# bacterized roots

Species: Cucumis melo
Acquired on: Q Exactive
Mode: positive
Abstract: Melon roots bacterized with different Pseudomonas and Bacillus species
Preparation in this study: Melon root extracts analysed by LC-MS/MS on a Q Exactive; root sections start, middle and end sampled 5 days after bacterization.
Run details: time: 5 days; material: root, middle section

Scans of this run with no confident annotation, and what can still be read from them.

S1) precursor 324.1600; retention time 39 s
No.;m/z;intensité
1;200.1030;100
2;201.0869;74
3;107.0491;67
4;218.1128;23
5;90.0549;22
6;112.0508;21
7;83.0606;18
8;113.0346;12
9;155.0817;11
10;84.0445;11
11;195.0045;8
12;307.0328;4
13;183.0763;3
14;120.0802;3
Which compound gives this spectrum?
By mass alone: 113.0346 C4H5N2O2+, 107.0491 C7H7O+, 90.0549 C3H8NO2+, 84.0445 C4H6NO+, 83.0606 C4H7N2+.

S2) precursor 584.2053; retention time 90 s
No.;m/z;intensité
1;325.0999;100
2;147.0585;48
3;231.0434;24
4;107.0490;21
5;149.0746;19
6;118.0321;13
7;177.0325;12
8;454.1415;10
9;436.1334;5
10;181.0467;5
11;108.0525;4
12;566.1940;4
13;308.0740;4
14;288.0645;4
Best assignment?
Tentative composition C21H38N5O10S2+. Estimated probability 0.52.
Fragment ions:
- 107.0490 C7H7O+
- 118.0321 C4H8NOS+
- 147.0585 C5H11N2OS+
- 149.0746 C5H13N2OS+
- 177.0325 C5H9N2O3S+
- 181.0467 C5H13N2OS2+
- 566.1940 C21H36N5O9S2+ loss of H2O

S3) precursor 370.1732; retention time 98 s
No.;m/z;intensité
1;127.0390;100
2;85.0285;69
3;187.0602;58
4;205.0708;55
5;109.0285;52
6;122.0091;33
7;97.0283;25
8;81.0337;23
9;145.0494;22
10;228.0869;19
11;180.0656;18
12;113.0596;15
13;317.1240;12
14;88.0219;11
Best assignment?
By mass alone: 127.0390 C6H7O3+, 113.0596 C6H9O2+, 109.0285 C6H5O2+, 85.0285 C4H5O2+, 81.0337 C5H5O+.

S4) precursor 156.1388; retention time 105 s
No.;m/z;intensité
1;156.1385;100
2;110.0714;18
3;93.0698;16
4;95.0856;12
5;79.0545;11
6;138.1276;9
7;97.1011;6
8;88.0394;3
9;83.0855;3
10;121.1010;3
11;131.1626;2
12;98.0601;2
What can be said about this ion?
Composition C9H18NO+; not identified further. Estimated probability 0.99.
Candidates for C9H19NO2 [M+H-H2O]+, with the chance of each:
- 9-aminononanoic acid, NCCCCCCCCC(=O)O: 0.41
- other: 0.59
Fragment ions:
- 79.0545 C6H7+ loss of C3H11NO
- 83.0855 C6H11+ loss of C3H7NO
- 93.0698 C7H9+ loss of C2H9NO
- 95.0856 C7H11+ loss of C2H7NO
- 97.1011 C7H13+ loss of C2H5NO
- 98.0601 C5H8NO+ loss of C4H10
- 138.1276 C9H16N+ loss of H2O
- 156.1385 C9H18NO+ precursor

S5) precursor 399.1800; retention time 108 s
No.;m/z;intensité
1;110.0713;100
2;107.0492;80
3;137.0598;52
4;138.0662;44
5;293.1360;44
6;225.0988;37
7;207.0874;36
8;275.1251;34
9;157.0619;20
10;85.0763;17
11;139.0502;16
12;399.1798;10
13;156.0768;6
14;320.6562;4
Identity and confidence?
By mass alone: 156.0768 C6H10N3O2+, 139.0502 C6H7N2O2+, 138.0662 C6H8N3O+, 110.0713 C5H8N3+, 107.0492 C7H7O+, 85.0763 C4H9N2+. Often a marker: 110.0713 (histidine immonium); isomers are possible.

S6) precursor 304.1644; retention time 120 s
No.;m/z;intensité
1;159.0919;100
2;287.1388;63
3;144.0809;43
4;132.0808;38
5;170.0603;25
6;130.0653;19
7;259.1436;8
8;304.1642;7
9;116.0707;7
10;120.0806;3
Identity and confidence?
[M+H]+ of C16H21N3O3; probably tryptophylvaline, CC(C)C(NC(=O)C(N)Cc1c[nH]c2ccccc12)C(=O)O or a near isomer. Likely class: Carboxylic acids and derivatives. Estimated probability 0.74.
Candidates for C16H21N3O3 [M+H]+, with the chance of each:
- tryptophylvaline, CC(C)C(NC(=O)C(N)Cc1c[nH]c2ccccc12)C(=O)O: 0.74
- other: 0.26
Fragment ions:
- 116.0707 C5H10NO2+
- 130.0653 C9H8N+
- 132.0808 C9H10N+
- 144.0809 C10H10N+
- 159.0919 C10H11N2+
- 170.0603 C11H8NO+
- 259.1436 C15H19N2O2+ loss of CH3NO
- 287.1388 C16H19N2O3+ loss of NH3
- 304.1642 C16H22N3O3+ precursor

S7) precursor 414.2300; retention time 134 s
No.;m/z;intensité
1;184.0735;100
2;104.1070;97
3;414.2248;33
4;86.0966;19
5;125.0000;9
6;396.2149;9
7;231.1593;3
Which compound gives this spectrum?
Tentative formulas, best first: C21H36NO5S+ (score 0.09, explains 79%). By mass alone: 104.1070 C5H14NO+, 86.0966 C5H12N+. Often a marker: 104.1070 (choline); isomers are possible.

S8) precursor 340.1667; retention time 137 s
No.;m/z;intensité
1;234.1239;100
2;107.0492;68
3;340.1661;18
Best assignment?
C19H22N3O3+; most likely C19H21N3O3 as [M+H]+. No structure assigned. Estimated probability 0.90.
Fragment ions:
- 107.0492 C7H7O+
- 234.1239 C12H16N3O2+
- 340.1661 C19H22N3O3+ precursor

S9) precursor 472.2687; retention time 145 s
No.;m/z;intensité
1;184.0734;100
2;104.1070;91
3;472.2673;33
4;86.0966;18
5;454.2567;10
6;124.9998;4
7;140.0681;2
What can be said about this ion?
Tentative formulas, best first: C25H39NNaO6+ (score 0.22, explains 92%). By mass alone: 104.1070 C5H14NO+, 86.0966 C5H12N+. Often a marker: 104.1070 (choline); isomers are possible.

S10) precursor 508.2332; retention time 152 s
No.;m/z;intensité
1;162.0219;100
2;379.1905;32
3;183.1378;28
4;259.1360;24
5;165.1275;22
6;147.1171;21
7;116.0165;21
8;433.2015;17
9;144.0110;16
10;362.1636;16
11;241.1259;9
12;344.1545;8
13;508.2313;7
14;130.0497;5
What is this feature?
Tentative composition C21H38N3O9S+. Likely class: Carboxylic acids and derivatives. Estimated probability 0.65.
Candidates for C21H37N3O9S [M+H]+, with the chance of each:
- CCC(C)CCC(C(=O)O)C(SCC(NC(=O)CCC(N)C(=O)O)C(=O)NCC(=O)O)C(C)O (in silico): 0.05
- CC(O)CCCCCCC(CC(=O)O)SCC(NC(=O)CCC(N)C(=O)O)C(=O)NCC(=O)O (in silico): 0.03
- CCCCCCC(O)CC(CC(=O)O)SCC(NC(=O)CCC(N)C(=O)O)C(=O)NCC(=O)O (in silico): 0.03
- other: 0.89
Fragment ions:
- 116.0165 C4H6NOS+
- 130.0497 C5H8NO3+
- 144.0110 C5H6NO2S+
- 147.1171 C11H15+
- 162.0219 C5H8NO3S+
- 165.1275 C11H17O+
- 183.1378 C11H19O2+
- 241.1259 C13H21O2S+
- 259.1360 C13H23O3S+
- 344.1545 C16H26NO5S+
- 362.1636 C16H28NO6S+
- 379.1905 C16H31N2O6S+
- 433.2015 C19H33N2O7S+ loss of C2H5NO2
- 508.2313 C21H38N3O9S+ precursor

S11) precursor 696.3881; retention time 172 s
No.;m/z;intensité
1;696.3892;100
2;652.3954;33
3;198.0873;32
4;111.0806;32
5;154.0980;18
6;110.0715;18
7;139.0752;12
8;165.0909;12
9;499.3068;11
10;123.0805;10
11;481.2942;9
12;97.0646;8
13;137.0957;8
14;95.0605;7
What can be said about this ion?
By mass alone: 123.0805 C8H11O+, 111.0806 C7H11O+, 95.0605 C5H7N2+.

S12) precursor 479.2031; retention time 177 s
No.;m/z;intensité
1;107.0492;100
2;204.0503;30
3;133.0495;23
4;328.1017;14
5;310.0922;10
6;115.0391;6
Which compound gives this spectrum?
Tentative formulas, best first: C23H31N2O9+ (score 0.51, explains 90%). Assuming C23H31N2O9+: peaks explained: 328.1017 C14H18NO8+, 310.0922 C14H16NO7+, 204.0503 C7H10NO6+, 133.0495 C5H9O4+, 115.0391 C5H7O3+, 107.0492 C7H7O+.

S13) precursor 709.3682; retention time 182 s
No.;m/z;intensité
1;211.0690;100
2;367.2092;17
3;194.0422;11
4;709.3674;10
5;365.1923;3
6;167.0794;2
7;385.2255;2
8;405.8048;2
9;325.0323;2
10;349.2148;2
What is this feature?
Tentative composition C37H54N2NaO10+. Another ion of the same compound would help confirm this. Estimated probability 0.72.
Fragment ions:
- 194.0422 C7H9NNaO4+
- 211.0690 C7H12N2NaO4+
- 709.3674 C37H54N2NaO10+ precursor

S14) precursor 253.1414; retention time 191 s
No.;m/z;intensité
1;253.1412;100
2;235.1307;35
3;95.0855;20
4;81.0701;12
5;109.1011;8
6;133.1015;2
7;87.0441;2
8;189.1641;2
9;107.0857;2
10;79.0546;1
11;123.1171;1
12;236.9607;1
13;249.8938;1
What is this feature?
Tentative composition C12H22NaO4+. Estimated probability 0.81.
Fragment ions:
- 79.0546 C6H7+
- 81.0701 C6H9+
- 87.0441 C4H7O2+
- 95.0855 C7H11+
- 107.0857 C8H11+
- 109.1011 C8H13+
- 133.1015 C10H13+
- 235.1307 C12H20NaO3+ loss of H2O
- 253.1412 C12H22NaO4+ precursor

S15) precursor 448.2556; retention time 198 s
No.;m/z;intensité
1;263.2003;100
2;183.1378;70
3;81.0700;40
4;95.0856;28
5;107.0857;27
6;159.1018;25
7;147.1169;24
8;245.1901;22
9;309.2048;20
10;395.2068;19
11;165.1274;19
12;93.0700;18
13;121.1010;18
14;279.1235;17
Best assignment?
Tentative formulas, best first: C21H38NO9+ (score 0.52, explains 96%); C22H42NO4S2+ (score 0.11, explains 96%). If right, neutral C21H34O9, [M+NH4]+. Assuming C21H38NO9+: fragments: 395.2068 C21H31O7+, 309.2048 C18H29O4+, 263.2003 C17H27O2+, 245.1901 C17H25O+, 183.1378 C11H19O2+, 165.1274 C11H17O+, 159.1018 C8H15O3+, 147.1169 C11H15+, 107.0857 C8H11+, 95.0856 C7H11+, 93.0700 C7H9+, 81.0700 C6H9+.
